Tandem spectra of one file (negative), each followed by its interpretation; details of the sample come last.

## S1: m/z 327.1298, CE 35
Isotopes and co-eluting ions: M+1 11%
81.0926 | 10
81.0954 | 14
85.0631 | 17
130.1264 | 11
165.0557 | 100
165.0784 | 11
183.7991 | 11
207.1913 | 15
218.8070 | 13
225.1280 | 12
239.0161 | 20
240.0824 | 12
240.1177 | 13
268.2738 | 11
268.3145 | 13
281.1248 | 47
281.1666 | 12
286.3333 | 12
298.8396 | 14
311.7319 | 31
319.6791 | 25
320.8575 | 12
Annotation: Mass differences fit CH2O2 to 281.1248, C6H10O5 to 165.0784. No confident formula. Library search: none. Elutes at 1693 s.

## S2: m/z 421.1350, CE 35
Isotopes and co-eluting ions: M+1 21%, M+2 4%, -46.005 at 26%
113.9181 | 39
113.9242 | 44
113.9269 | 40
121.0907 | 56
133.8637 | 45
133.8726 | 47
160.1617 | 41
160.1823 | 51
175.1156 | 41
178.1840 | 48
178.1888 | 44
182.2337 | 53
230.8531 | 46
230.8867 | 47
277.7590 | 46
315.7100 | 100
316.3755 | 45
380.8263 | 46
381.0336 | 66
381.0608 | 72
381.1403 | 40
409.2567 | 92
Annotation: Ion formula C17H25O12-; adduct and structure open. This scan alone may not settle the call. Some main peaks are unassigned, so the spectrum may be mixed. Elutes at 1730 s.

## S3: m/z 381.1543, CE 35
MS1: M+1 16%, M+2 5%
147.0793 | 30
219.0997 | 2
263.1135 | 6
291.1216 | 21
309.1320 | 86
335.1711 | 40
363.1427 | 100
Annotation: Tentative formulas, best first: C13H26N4O7P-, score 0.61. If right, neutral C13H27N4O7P, [M-H]-. Assuming C13H26N4O7P-: assigned ions: 363.1427 C13H24N4O6P-, 309.1320 C10H22N4O5P-, 291.1216 C10H20N4O4P-. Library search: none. Elutes at 1796 s.

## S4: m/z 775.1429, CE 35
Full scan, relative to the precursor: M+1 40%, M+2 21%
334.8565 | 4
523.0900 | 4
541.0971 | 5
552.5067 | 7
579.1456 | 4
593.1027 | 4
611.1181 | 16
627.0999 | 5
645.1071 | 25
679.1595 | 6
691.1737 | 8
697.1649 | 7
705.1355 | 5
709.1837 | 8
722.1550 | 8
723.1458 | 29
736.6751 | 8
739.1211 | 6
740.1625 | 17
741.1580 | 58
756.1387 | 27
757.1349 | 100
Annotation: Mass differences fit H2O to 757.1349, H2S to 741.1580. No confident formula. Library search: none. Elutes at 1807 s.

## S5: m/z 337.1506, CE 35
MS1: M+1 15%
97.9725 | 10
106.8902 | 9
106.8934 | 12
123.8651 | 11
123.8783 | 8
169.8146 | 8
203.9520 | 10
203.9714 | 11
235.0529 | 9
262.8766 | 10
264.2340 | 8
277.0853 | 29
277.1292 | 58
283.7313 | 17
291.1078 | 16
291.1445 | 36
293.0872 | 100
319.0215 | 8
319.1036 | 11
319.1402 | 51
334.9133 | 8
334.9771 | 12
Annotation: Best ion formula, uncertain: C14H25O9-. (p = 0.81). Elutes at 1879 s.
Peaks: 277.1292 = C12H21O7- loss of C2H4O2; 291.1078 = C12H19O8- loss of C2H6O; 291.1445 = C13H23O7- loss of CH2O2; 293.0872 = C11H17O9- loss of C3H8; 319.1402 = C14H23O8- loss of H2O

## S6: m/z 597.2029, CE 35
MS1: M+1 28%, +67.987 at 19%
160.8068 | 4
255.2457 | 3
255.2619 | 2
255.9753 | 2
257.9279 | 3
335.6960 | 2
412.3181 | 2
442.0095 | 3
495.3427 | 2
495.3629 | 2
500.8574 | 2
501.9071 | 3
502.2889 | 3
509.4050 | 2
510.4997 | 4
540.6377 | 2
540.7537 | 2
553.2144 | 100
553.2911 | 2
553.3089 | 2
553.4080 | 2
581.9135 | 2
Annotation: Mass differences fit CO2 to 553.2144. Tentative formulas, best first: C24H37O17-, score 0.54. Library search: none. Elutes at 1929 s.

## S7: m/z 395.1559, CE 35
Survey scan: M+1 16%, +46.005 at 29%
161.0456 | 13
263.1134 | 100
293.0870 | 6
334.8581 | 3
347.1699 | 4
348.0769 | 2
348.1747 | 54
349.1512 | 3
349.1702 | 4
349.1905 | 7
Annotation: Best ion formula, uncertain: C16H27O11-. (p = 0.81). Elutes at 1947 s.
Peaks: 161.0456 = C6H9O5-; 263.1134 = C11H19O7-; 293.0870 = C11H17O9-

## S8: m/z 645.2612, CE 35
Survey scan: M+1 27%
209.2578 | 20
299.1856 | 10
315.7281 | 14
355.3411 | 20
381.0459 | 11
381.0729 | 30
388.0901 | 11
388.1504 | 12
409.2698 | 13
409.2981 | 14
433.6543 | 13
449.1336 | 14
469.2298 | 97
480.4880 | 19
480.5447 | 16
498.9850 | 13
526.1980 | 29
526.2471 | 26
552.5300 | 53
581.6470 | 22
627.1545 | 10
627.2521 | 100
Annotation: Mass differences fit H2O to 627.2521, C6H8O6 to 469.2298. No confident formula. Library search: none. Elutes at 2040 s.

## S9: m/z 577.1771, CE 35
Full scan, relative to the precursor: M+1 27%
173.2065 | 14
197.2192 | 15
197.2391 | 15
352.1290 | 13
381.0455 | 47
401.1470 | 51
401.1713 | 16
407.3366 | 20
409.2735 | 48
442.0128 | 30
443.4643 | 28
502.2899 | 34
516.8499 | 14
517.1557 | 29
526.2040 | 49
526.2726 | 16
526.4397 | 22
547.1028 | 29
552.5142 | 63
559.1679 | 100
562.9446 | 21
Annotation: Mass differences fit H2O to 559.1679, C2H4O2 to 517.1557, C6H8O6 to 401.1470. No confident formula. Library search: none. Elutes at 2074 s.

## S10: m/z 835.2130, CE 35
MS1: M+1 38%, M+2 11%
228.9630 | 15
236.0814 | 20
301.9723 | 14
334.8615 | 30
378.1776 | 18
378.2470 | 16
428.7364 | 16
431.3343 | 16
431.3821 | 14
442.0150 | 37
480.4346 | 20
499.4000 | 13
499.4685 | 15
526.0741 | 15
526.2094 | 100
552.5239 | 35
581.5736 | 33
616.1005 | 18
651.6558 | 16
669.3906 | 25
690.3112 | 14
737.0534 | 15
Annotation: Ion formula C34H43O24-; adduct and structure open. This ion alone may not settle the call. Some main peaks are unassigned, so the spectrum may be mixed. Elutes at 2146 s.

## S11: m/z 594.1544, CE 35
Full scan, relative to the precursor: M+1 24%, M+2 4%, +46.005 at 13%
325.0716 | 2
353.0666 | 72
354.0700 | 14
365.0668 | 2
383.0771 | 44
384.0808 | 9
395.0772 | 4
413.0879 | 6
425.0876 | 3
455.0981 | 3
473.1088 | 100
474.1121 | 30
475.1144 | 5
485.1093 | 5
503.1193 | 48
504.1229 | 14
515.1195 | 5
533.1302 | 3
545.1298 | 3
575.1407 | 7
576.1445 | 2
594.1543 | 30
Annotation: Likely Vicenin 2, O=c1cc(-c2ccc(O)cc2)oc2c(C3OC(CO)C(O)C(O)C3O)c(O)c(C3OC(CO)C(O)C(O)C3O)c(O)c12 or a close isomer (C27H30O15, [M-H]-). What was isolated is the M+1 isotope of that ion. (p = 0.90). Elutes at 2249 s.

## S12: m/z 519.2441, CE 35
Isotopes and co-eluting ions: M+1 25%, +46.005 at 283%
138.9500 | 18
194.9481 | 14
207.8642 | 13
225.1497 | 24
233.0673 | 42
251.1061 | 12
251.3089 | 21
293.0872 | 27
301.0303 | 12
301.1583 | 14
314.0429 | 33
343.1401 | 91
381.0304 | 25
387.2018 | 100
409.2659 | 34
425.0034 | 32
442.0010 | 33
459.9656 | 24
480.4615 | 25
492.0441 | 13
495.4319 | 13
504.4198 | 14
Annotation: Best ion formula, uncertain: C24H39O12-. Some main peaks are unassigned, so the spectrum may be mixed. Elutes at 2299 s.

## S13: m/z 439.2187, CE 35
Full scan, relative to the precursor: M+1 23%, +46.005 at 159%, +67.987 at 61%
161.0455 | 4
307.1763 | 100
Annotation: Best ion formula, uncertain: C19H35O11-. (p = 0.69). Elutes at 2346 s.
Peaks: 307.1763 = C14H27O7-

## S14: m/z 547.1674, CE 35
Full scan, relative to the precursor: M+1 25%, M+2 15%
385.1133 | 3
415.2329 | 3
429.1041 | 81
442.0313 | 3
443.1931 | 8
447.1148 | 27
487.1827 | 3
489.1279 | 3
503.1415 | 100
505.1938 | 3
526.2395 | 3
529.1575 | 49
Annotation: Mass differences fit H2O to 529.1575. Tentative formulas, best first: C23H31O15-, score 0.87. Assuming C23H31O15-: assigned ions: 529.1575 C23H29O14-, 503.1415 C21H27O14-, 447.1148 C18H23O13-, 429.1041 C18H21O12-. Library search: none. Elutes at 2367 s.

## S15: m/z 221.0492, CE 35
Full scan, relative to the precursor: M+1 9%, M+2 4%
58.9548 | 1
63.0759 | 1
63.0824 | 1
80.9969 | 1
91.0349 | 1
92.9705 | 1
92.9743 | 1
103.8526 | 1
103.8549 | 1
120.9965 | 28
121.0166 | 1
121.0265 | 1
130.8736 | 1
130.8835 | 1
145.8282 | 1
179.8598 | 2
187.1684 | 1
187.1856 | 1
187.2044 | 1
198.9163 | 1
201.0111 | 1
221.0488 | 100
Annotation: Tentative formulas, best first: C8H13O5S-, score 0.12. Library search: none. Elutes at 2377 s.

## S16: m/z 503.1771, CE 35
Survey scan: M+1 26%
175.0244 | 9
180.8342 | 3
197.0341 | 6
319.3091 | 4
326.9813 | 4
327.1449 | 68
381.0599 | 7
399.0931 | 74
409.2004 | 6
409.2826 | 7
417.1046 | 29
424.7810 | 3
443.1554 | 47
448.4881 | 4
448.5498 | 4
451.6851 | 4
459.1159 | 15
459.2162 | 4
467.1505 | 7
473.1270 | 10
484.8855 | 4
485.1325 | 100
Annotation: Mass differences fit C2H4O2 to 443.1554, C6H8O6 to 327.1449. No confident formula. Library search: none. Elutes at 2416 s.

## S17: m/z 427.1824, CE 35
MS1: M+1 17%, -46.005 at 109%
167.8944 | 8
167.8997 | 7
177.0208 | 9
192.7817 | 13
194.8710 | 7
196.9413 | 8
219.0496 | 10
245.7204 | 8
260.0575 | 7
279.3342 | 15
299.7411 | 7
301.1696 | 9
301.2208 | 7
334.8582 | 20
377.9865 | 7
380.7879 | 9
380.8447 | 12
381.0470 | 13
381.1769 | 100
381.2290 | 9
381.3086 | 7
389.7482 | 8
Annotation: Best ion formula, uncertain: C17H31O12-. (p = 0.80). Elutes at 2434 s.
Peaks: 381.1769 = C16H29O10- loss of CH2O2

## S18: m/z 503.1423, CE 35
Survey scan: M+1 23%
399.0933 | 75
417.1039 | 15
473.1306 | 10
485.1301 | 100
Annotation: Mass differences fit CH2O to 473.1306. Tentative formulas, best first: C21H27O14-, score 0.76. If right, neutral C21H28O14, [M-H]-. Assuming C21H27O14-: main product ions: 485.1301 C21H25O13-, 473.1306 C20H25O13-, 417.1039 C17H21O12-, 399.0933 C17H19O11-. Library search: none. Elutes at 2438 s.

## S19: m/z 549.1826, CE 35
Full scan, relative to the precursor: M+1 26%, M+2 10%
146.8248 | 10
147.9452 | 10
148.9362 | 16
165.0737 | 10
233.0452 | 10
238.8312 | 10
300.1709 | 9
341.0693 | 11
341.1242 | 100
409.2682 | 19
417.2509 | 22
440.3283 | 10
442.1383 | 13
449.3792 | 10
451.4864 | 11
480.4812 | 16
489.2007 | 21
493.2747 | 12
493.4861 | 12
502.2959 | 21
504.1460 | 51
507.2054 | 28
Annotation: Best ion formula, uncertain: C23H33O15-. Elutes at 2452 s.

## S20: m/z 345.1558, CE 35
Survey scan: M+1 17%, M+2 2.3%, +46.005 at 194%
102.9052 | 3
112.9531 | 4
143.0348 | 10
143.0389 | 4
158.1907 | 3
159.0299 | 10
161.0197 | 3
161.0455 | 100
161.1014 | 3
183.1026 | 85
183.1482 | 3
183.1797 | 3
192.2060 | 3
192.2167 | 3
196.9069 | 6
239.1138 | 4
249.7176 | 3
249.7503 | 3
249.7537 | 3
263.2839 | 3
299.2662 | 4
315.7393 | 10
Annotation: Mass differences fit C6H10O5 to 183.1026. Tentative formulas, best first: C16H25O8-, score 0.77. If right, neutral C16H26O8, [M-H]-. Assuming C16H25O8-: fragments: 183.1026 C10H15O3-, 161.0455 C6H9O5-, 159.0299 C6H7O5-, 143.0348 C6H7O4-. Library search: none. Elutes at 2520 s.

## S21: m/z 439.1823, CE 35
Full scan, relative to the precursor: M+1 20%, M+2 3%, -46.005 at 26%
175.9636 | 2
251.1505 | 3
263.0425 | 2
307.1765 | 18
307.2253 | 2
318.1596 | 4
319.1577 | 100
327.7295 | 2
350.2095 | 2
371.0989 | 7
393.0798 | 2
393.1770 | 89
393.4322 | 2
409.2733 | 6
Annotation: Ion formula C18H31O12-; adduct and structure open. This scan alone may not settle the call. (p = 0.98). Elutes at 2527 s.
Peaks: 307.1765 = C14H27O7-; 393.1770 = C17H29O10- loss of CH2O2

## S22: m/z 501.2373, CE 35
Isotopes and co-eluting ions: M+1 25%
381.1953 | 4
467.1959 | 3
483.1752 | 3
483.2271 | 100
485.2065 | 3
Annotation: Mass differences fit H2O to 483.2271. Tentative formulas, best first: C21H43O9P2-, score 0.46; C23H38N2O8P-, score 0.15; C30H33N2O5-, score 0.13. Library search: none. Elutes at 2628 s.

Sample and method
Listed for the study as a whole: Petroselinum crispum, blank sample
Acquired on: LTQ-FT (Thermo Fisher Scientific)
Sample metadata: organism: Petroselinum crispum; treatment: greenhouse grown, 15N labeled; cultivar: Paramount; tissue: shoot
Project: LC-MS analysis of parsley
